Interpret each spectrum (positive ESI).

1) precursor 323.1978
62.060 | 9% = C2H8NO+
69.070 | 3% = C5H9+
81.070 | 4% = C6H9+
83.086 | 3% = C6H11+
93.070 | 3% = C7H9+
95.086 | 6% = C7H11+
107.086 | 3% = C8H11+
109.101 | 3% = C8H13+
111.080 | 3% = C7H11O+
123.081 | 3% = C8H11O+
138.092 | 12% = C8H12NO+ (C9H15NO3 lost)
150.091 | 7% = C9H12NO+ (C8H15NO3 lost)
156.102 | 69% = C8H14NO2+ (C9H13NO2 lost)
157.105 | 3%
168.102 | 8% = C9H14NO2+ (C8H13NO2 lost)
274.998 | 5%
279.094 | 4%
287.176 | 35% = C17H23N2O2+ (2 H2O lost)
288.182 | 3%
295.096 | 5%
305.186 | 26% = C17H25N2O3+ (H2O lost)
323.197 | 100% = C17H27N2O4+ precursor
ID: Tentative composition C17H27N2O4+. (p = 0.82). tR 5.0 min.

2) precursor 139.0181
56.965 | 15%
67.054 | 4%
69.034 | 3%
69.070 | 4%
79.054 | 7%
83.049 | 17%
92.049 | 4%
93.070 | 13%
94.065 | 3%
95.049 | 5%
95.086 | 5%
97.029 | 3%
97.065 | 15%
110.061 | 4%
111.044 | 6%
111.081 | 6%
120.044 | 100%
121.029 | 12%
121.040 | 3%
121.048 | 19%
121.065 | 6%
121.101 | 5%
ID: Likely calcium adduct ion: CaC4H7N2O+. This scan alone may not settle the call. (p = 0.77). tR 5.0 min.

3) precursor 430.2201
85.065 | 6% = C5H9O+
95.086 | 5% = C7H11+
107.086 | 4% = C8H11+
109.065 | 4% = C7H9O+
131.086 | 11% = C10H11+
133.028 | 8% = C8H5O2+
145.101 | 6% = C11H13+
159.117 | 4% = C12H15+
160.097 | 4% = C7H14NO3+
170.118 | 5% = C9H16NO2+
182.079 | 72% = C7H13NNaO3+
183.083 | 4%
214.107 | 17% = C10H16NO4+
231.138 | 17% = C15H19O2+ (C7H14NNaO4 lost)
269.190 | 11% = C19H25O+ (C3H8NNaO5 lost)
271.131 | 11% = C15H20NaO3+ (C7H13NO3 lost)
271.206 | 6% = C19H27O+ (C3H6NNaO5 lost)
287.200 | 7% = C19H27O2+ (C3H6NNaO4 lost)
393.279 | 4%
411.289 | 10%
412.288 | 12%
430.220 | 100% = C22H33NNaO6+ precursor
ID: Tentatively Berkedrimane B, CC(=O)NC(C(=O)OC1CCC(C)(C)C2CC=C3C(=O)OCC3(O)C12C)C(C)C or a related isomer (C22H33NO6, [M+Na]+). (p = 0.55). tR 5.0 min.
Chance of each structure for C22H33NO6 [M+Na]+: Berkedrimane B, CC(=O)NC(C(=O)OC1CCC(C)(C)C2CC=C3C(=O)OCC3(O)C12C)C(C)C, p=0.19; Minioluteumide E, CC(=O)NC(C(=O)OC1CC2C(C)(C)CCC(O)C2(C)C2=C1C(=O)OC2)C(C)C, p=0.04; Minioluteumide D, CC(=O)NC(C(=O)OC1CCC(C)(C)C2CC(O)C3=C(COC3=O)C12C)C(C)C, p=0.03; not listed, p=0.74

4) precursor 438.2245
69.070 | 2% = C5H9+
81.070 | 3% = C6H9+
95.086 | 3% = C7H11+
99.080 | 2% = C6H11O+
107.085 | 2% = C8H11+
109.065 | 2% = C7H9O+
109.101 | 2% = C8H13+
111.080 | 2% = C7H11O+
119.085 | 2% = C9H11+
121.101 | 2% = C9H13+
123.117 | 2% = C9H15+
133.101 | 2% = C10H13+
159.117 | 2% = C12H15+
191.068 | 6% = C9H12NaO3+
192.075 | 3%
210.037 | 4% = C7H9NNaO5+
265.160 | 3% = C19H21O+ (C5H12NNaO4 lost)
291.171 | 3%
328.164 | 2%
394.199 | 20% = C22H29NNaO4+ (C2H4O lost)
395.201 | 2%
438.225 | 100% = C24H33NNaO5+ precursor
ID: Likely formula C24H33NO5 ([M+Na]+, ion C24H33NNaO5+). This scan alone may not settle the call. (p = 0.84). tR 5.0 min.

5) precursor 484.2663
81.070 | 2% = C6H9+
93.070 | 3% = C7H9+
95.086 | 3% = C7H11+
107.086 | 3% = C8H11+
109.101 | 3% = C8H13+
236.089 | 13% = C10H15NNaO4+
265.159 | 3% = C19H21O+
271.167 | 6% = C16H24NaO2+
390.989 | 3%
407.259 | 6%
419.993 | 3%
425.270 | 9%
433.972 | 5%
438.004 | 3%
442.255 | 5% = C24H37NNaO5+ (C2H2O lost)
443.009 | 4%
443.279 | 15%
444.017 | 4%
448.246 | 5%
466.258 | 13% = C26H37NNaO5+ (H2O lost)
467.267 | 5%
484.267 | 100% = C26H39NNaO6+ precursor
ID: Tentative composition C26H39NNaO6+. This scan alone may not settle the call. (p = 0.72). tR 5.0 min.

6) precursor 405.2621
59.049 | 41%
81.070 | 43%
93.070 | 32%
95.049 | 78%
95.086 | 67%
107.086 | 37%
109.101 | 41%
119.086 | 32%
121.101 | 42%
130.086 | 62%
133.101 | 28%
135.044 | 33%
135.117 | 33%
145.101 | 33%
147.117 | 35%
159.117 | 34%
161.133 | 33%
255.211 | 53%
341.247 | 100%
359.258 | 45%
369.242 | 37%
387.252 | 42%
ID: Losses from the precursor: H2O to 387.252, 2 H2O to 369.242. Low-mass fragments fit 161.133 C12H17+, 159.117 C12H15+, 147.117 C11H15+, 145.101 C11H13+, 135.117 C10H15+, 133.101 C10H13+, 130.086 C6H12NO2+, 121.101 C9H13+, 119.086 C9H11+, 109.101 C8H13+, 107.086 C8H11+, 95.086 C7H11+, 95.049 C6H7O+, 93.070 C7H9+, 81.070 C6H9+, 59.049 C3H7O+. tR 5.1 min.

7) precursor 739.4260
57.034 | 7% = C3H5O+
69.034 | 7% = C4H5O+
71.049 | 42% = C4H7O+
83.049 | 7% = C5H7O+
85.028 | 100% = C4H5O2+
85.065 | 9% = C5H9O+
109.101 | 9% = C8H13+
111.044 | 7% = C6H7O2+
113.060 | 8% = C6H9O2+
121.101 | 6% = C9H13+
127.039 | 8% = C6H7O3+
129.055 | 43% = C6H9O3+
147.065 | 16% = C6H11O4+
147.117 | 10% = C11H15+
157.101 | 19% = C12H13+
159.117 | 7% = C12H15+
163.060 | 6% = C6H11O5+
253.195 | 57% = C19H25+
254.199 | 8%
271.206 | 19% = C19H27O+
579.316 | 7% = C31H47O10+ (C8H16O3 lost)
721.415 | 12% = C39H61O12+ (H2O lost)
ID: Tentatively CC1OC(OC2C(OC3CCC4(C)C(=CCC5C4CCC4(C)C5CC5OC6(CCC(CO)CO6)C(C)C54)C3)OC(CO)C(O)C2O)C(O)C(O)C1O or a related isomer (C39H62O13, [M+H]+). (p = 0.52). tR 5.1 min.

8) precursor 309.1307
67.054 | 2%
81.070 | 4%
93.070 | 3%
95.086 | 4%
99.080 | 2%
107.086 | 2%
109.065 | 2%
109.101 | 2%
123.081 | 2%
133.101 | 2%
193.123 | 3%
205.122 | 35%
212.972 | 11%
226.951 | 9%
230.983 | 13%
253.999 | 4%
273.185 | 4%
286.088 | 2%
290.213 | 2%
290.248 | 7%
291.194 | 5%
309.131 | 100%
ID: Tentative composition C14H22NaO6+. This scan alone may not settle the call. tR 5.1 min.

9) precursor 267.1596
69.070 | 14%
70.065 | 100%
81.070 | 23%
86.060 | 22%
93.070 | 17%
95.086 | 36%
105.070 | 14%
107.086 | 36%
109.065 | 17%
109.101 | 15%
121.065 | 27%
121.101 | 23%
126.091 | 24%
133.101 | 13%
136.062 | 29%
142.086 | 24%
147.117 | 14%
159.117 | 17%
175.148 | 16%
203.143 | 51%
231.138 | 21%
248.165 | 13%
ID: Losses from the precursor: 2 H2O to 231.138, CH2O2 + H2O to 203.143, C6H10O4 to 121.101. Low-mass fragments fit 159.117 C12H15+, 147.117 C11H15+, 133.101 C10H13+, 121.101 C9H13+, 121.065 C8H9O+, 109.101 C8H13+, 109.065 C7H9O+, 107.086 C8H11+, 105.070 C8H9+, 95.086 C7H11+, 93.070 C7H9+, 86.060 C4H8NO+, 81.070 C6H9+, 70.065 C4H8N+, 69.070 C5H9+. tR 5.1 min.

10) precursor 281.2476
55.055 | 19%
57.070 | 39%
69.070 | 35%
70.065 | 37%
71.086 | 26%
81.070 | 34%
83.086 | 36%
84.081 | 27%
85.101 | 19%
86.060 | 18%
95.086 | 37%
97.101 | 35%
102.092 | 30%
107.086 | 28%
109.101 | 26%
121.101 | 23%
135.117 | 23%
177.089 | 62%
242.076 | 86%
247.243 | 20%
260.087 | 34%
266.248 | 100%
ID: Low-mass fragments fit 135.117 C10H15+, 121.101 C9H13+, 109.101 C8H13+, 107.086 C8H11+, 97.101 C7H13+, 95.086 C7H11+, 85.101 C6H13+, 83.086 C6H11+, 81.070 C6H9+, 71.086 C5H11+, 70.065 C4H8N+, 69.070 C5H9+, 57.070 C4H9+, 55.055 C4H7+. tR 5.1 min.

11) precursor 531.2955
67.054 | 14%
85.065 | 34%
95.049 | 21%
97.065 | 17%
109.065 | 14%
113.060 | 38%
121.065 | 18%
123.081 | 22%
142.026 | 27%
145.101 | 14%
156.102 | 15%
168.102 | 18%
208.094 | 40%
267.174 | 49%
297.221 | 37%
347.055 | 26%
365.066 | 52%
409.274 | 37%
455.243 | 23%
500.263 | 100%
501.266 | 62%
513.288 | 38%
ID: Low-mass fragments fit 168.102 C9H14NO2+, 156.102 C8H14NO2+, 145.101 C11H13+, 123.081 C8H11O+, 121.065 C8H9O+, 113.060 C6H9O2+, 109.065 C7H9O+, 97.065 C6H9O+, 95.049 C6H7O+, 85.065 C5H9O+, 67.054 C5H7+. tR 5.1 min.

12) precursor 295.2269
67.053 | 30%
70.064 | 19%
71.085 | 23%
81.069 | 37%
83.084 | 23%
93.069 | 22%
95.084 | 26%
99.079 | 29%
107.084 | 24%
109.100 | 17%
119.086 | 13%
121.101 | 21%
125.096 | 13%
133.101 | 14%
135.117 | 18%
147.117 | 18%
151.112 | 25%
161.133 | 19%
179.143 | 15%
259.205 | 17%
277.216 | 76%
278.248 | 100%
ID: Losses from the precursor: H2O to 277.216, 2 H2O to 259.205. Low-mass fragments fit 161.133 C12H17+, 151.112 C10H15O+, 147.117 C11H15+, 135.117 C10H15+, 133.101 C10H13+, 125.096 C8H13O+, 121.101 C9H13+, 119.086 C9H11+. tR 5.1 min.

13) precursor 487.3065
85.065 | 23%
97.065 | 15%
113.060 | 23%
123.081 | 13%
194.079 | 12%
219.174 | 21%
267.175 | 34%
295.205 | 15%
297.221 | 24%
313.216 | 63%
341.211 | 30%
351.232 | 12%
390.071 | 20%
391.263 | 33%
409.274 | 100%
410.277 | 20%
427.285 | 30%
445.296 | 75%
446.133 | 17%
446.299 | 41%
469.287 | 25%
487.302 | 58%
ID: Losses from the precursor: C2H2O to 445.296, C2H4O2 to 427.285. Low-mass fragments fit 123.081 C8H11O+, 113.060 C6H9O2+, 97.065 C6H9O+, 85.065 C5H9O+. Tentative formulas, best first: C29H43O6+ (77% of fragment height). tR 5.2 min.

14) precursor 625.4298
58.065 | 21% = C3H8N+
70.065 | 6% = C4H8N+
114.055 | 13% = C5H8NO2+
157.097 | 28% = C7H13N2O2+
164.107 | 7% = C10H14NO+
175.108 | 14% = C7H15N2O3+
192.103 | 6% = C11H14NO2+
194.118 | 83% = C11H16NO2+
195.122 | 12%
212.129 | 14% = C11H18NO3+
271.166 | 11%
283.166 | 8% = C14H23N2O4+
340.223 | 10% = C17H30N3O4+
368.255 | 13% = C19H34N3O4+
439.291 | 8% = C22H39N4O5+ (C9H18N2O2 lost)
453.307 | 65% = C23H41N4O5+ (C8H16N2O2 lost)
454.311 | 15%
481.302 | 42% = C24H41N4O6+ (C7H16N2O lost)
482.306 | 8%
552.377 | 31%
580.371 | 100% = C29H50N5O7+ (C2H7N lost)
581.374 | 20%
ID: Likely formula C31H53N5O7 ([M+NH4]+, ion C31H57N6O7+). (p = 0.77). tR 5.2 min.
Chance of each structure for C31H53N5O7 [M+NH4]+: CCC(C)C1NC(=O)C2CCCN2C(=O)C(C(C)CC)OC(=O)CCNC(=O)C(C)N(C)C(=O)C(C(C)CC)N(C)C1=O, p=0.19; not listed, p=0.81

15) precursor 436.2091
67.054 | 5% = C5H7+
69.070 | 5% = C5H9+
81.070 | 12% = C6H9+
93.070 | 11% = C7H9+
95.086 | 12% = C7H11+
105.070 | 8% = C8H9+
107.086 | 12% = C8H11+
109.101 | 9% = C8H13+
119.086 | 10% = C9H11+
121.101 | 12% = C9H13+
131.086 | 5% = C10H11+
133.101 | 9% = C10H13+
135.117 | 7% = C10H15+
145.101 | 6% = C11H13+
147.117 | 7% = C11H15+
151.076 | 5% = C9H11O2+
157.101 | 5% = C12H13+
159.117 | 8% = C12H15+
161.133 | 5% = C12H17+
177.090 | 5%
401.272 | 5%
436.209 | 100% = C24H31NNaO5+ precursor
ID: Tentative composition C24H31NNaO5+. Another ion of the same compound would help confirm this. (p = 0.88). tR 5.2 min.

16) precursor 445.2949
85.065 | 33% = C5H9O+
95.049 | 11% = C6H7O+
97.065 | 13% = C6H9O+
113.060 | 31% = C6H9O2+
170.118 | 11%
214.107 | 48%
267.174 | 51% = C19H23O+ (C8H18O4 lost)
285.185 | 11% = C19H25O2+ (C8H16O3 lost)
295.206 | 10% = C21H27O+ (C6H14O4 lost)
297.221 | 34% = C21H29O+ (C6H12O4 lost)
313.217 | 13% = C21H29O2+ (C6H12O3 lost)
342.243 | 13%
351.232 | 17% = C24H31O2+ (C3H10O3 lost)
369.242 | 15% = C24H33O3+ (C3H8O2 lost)
384.253 | 14%
391.263 | 27% = C27H35O2+ (3 H2O lost)
408.261 | 9%
409.273 | 96% = C27H37O3+ (2 H2O lost)
410.275 | 21%
427.284 | 70% = C27H39O4+ (H2O lost)
428.285 | 16%
445.296 | 100% = C27H41O5+ precursor
ID: Likely formula C27H40O5 ([M+H]+, ion C27H41O5+). (p = 0.86). tR 5.2 min.

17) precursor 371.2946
81.070 | 39% = C6H9+
93.070 | 20% = C7H9+
95.086 | 45% = C7H11+
101.060 | 30% = C5H9O2+
107.086 | 29% = C8H11+
109.101 | 34% = C8H13+
111.044 | 25% = C6H7O2+
119.086 | 20% = C9H11+
121.101 | 26% = C9H13+
123.117 | 18% = C9H15+
129.055 | 51%
133.101 | 20% = C10H13+
135.117 | 23% = C10H15+
145.101 | 19% = C11H13+
147.065 | 61%
147.117 | 20% = C11H15+
159.117 | 22% = C12H15+
323.273 | 19% = C24H35+ (CH4O2 lost)
325.137 | 48%
353.129 | 26%
353.284 | 54% = C25H37O+ (H2O lost)
371.296 | 100% = C25H39O2+ precursor
ID: Ion formula C25H39O2+; adduct and structure open. (p = 1.00). tR 5.3 min.

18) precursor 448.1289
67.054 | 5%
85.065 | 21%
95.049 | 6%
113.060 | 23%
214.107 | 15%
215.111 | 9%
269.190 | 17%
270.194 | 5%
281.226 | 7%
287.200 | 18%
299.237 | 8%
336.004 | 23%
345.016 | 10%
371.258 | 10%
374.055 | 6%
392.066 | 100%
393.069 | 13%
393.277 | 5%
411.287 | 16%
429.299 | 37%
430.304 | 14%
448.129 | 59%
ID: Losses from the precursor: C4H8 to 392.066. Low-mass fragments fit 113.060 C6H9O2+, 95.049 C6H7O+, 85.065 C5H9O+, 67.054 C5H7+. tR 5.3 min.

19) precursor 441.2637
81.070 | 21% = C6H9+
85.065 | 17% = C5H9O+
93.070 | 21% = C7H9+
95.049 | 16% = C6H7O+
95.086 | 24% = C7H11+
107.086 | 17% = C8H11+
119.086 | 15% = C9H11+
121.101 | 31% = C9H13+
123.080 | 15% = C8H11O+
123.117 | 15% = C9H15+
131.086 | 16% = C10H11+
133.101 | 18% = C10H13+
149.096 | 15% = C10H13O+
159.117 | 20% = C12H15+
171.117 | 16% = C13H15+
213.127 | 15% = C15H17O+
214.108 | 14%
215.143 | 23% = C15H19O+
363.232 | 15% = C25H31O2+ (C2H6O3 lost)
381.242 | 28% = C25H33O3+ (C2H4O2 lost)
405.239 | 15%
441.262 | 100% = C27H37O5+ precursor
ID: Tentative composition C27H37O5+. This scan alone may not settle the call. (p = 0.81). tR 5.3 min.

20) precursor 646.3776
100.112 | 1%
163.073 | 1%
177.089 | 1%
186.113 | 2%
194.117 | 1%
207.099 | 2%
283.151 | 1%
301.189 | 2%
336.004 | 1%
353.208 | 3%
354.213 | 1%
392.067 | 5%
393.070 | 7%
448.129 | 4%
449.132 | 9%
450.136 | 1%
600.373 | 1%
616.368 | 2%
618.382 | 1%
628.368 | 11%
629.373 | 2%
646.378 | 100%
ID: Likely formula C31H53N5O8 ([M+Na]+, ion C31H53N5NaO8+). tR 5.3 min.

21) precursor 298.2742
57.070 | 2%
67.054 | 3% = C5H7+
69.070 | 3% = C5H9+
70.065 | 4% = C4H8N+
71.086 | 3% = C5H11+
81.070 | 5% = C6H9+
83.086 | 2%
93.070 | 2%
95.086 | 6% = C7H11+
97.101 | 2%
99.081 | 3% = C6H11O+ (C12H25NO lost)
107.086 | 2%
109.101 | 3% = C8H13+ (C10H23NO2 lost)
121.101 | 2%
147.117 | 2%
256.264 | 4% = C16H34NO+ (C2H2O lost)
262.253 | 3% = C18H32N+ (2 H2O lost)
279.230 | 2%
279.252 | 3%
280.264 | 57% = C18H34NO+ (H2O lost)
281.267 | 6%
298.274 | 100% = C18H36NO2+ precursor
ID: Tentatively the lipid SPB 18:2;O2 (C18H35NO2, [M+H]+). (p = 0.57). tR 5.3 min.

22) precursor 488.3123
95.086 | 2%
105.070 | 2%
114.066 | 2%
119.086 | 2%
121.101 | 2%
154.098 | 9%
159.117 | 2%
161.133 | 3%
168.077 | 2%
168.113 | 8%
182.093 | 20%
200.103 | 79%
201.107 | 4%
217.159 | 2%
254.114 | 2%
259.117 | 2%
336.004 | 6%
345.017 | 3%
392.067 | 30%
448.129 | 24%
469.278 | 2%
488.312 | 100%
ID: Low-mass fragments fit 168.113 C8H14N3O+, 154.098 C7H12N3O+. tR 5.4 min.

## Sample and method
Sample origin: Alternaria
MS platform: Q Exactive
Time: 3 weeks
Method: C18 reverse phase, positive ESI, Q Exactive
Extract: ethyl acetate
Material: fungal culture extract
Dataset: Chemical and Genetic Fungal Diversity
